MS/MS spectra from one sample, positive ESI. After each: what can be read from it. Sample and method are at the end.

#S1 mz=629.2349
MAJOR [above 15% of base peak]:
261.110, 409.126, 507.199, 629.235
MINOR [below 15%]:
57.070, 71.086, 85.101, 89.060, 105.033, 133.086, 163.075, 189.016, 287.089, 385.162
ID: Likely formula C34H38O10 ([M+Na]+, ion C34H38NaO10+). tR 7.5 min.
Peaks: 57.070 = C4H9+; 71.086 = C5H11+; 105.033 = C7H5O+; 189.016 = C8H6NaO4+; 261.110 = C13H18NaO4+; 287.089 = C14H16NaO5+; 409.126 = C21H22NaO7+; 507.199 = C27H32NaO8+ (loss of C7H6O2); 629.235 = precursor

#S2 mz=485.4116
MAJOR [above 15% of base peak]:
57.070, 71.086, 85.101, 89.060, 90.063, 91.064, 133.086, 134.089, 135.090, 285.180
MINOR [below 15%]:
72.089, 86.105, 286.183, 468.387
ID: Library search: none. Formula: undetermined. By mass alone: 133.086 C6H13O3+, 89.060 C4H9O2+, 85.101 C6H13+, 71.086 C5H11+. tR 7.4 min.

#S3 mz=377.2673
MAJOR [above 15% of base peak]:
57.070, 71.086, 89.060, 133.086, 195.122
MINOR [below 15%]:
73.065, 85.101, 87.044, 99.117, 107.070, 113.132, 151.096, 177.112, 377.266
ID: Best ion formula, uncertain: C23H37O4+. This scan alone may not settle the call. tR 7.5 min.
Peaks: 57.070 = C4H9+; 71.086 = C5H11+; 85.101 = C6H13+; 107.070 = C4H11O3+; 151.096 = C6H15O4+; 377.266 = precursor

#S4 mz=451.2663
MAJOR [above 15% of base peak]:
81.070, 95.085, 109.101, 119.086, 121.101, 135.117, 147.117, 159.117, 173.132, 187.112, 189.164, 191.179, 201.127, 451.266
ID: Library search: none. Formula candidates: C23H40NaO7+ (95% of fragment height). By mass alone: 173.132 C13H17+, 159.117 C12H15+, 147.117 C11H15+, 135.117 C10H15+, 119.086 C9H11+, 109.101 C8H13+, 95.085 C7H11+, 81.070 C6H9+. tR 7.5 min.

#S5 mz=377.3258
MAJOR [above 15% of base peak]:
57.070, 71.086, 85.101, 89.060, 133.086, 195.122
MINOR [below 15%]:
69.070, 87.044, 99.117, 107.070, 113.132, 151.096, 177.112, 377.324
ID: [M+H]+ of C21H44O5; a weak lead is 2-[2-[2-(2-tridecoxyethoxy)ethoxy]ethoxy]ethanol, CCCCCCCCCCCCCOCCOCCOCCOCCO or something close to it. Class: Organooxygen compounds. tR 7.4 min.
Structure candidates for C21H44O5 [M+H]+, most likely first: 2-[2-[2-(2-tridecoxyethoxy)ethoxy]ethoxy]ethanol, CCCCCCCCCCCCCOCCOCCOCCOCCO, p=0.58; something else, p=0.42
Peaks: 57.070 = C4H9+; 71.086 = C5H11+; 85.101 = C6H13+; 107.070 = C4H11O3+; 151.096 = C6H15O4+; 195.122 = C8H19O5+ (loss of C13H26); 377.324 = precursor

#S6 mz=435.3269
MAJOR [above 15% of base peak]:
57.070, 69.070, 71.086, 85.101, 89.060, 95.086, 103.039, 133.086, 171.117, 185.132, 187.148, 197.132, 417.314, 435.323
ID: Best ion formula, uncertain: C30H43O2+. This scan alone may not settle the call. tR 7.5 min.
Peaks: 57.070 = C4H9+; 69.070 = C5H9+; 71.086 = C5H11+; 85.101 = C6H13+; 95.086 = C7H11+; 171.117 = C13H15+; 185.132 = C14H17+; 187.148 = C14H19+; 197.132 = C15H17+; 417.314 = C30H41O+ (loss of H2O); 435.323 = precursor

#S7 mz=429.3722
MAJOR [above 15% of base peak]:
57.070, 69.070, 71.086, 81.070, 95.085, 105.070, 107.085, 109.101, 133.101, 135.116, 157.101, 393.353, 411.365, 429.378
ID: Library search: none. Formula: undetermined. By mass alone: 157.101 C12H13+, 135.116 C10H15+, 133.101 C10H13+, 109.101 C8H13+, 107.085 C8H11+, 105.070 C8H9+, 95.085 C7H11+, 81.070 C6H9+, 71.086 C5H11+, 69.070 C5H9+, 57.070 C4H9+. tR 7.5 min.

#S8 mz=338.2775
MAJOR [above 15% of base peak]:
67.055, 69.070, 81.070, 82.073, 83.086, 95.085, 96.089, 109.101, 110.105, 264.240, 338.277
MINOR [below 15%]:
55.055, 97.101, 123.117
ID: Tentatively the lipid MG 18:2 (C21H38O4, [M+H-H2O]+). What was isolated is the M+1 isotope of that ion. tR 7.5 min.

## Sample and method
Source given for the study: environmental samples
MS platform: Q Exactive
Run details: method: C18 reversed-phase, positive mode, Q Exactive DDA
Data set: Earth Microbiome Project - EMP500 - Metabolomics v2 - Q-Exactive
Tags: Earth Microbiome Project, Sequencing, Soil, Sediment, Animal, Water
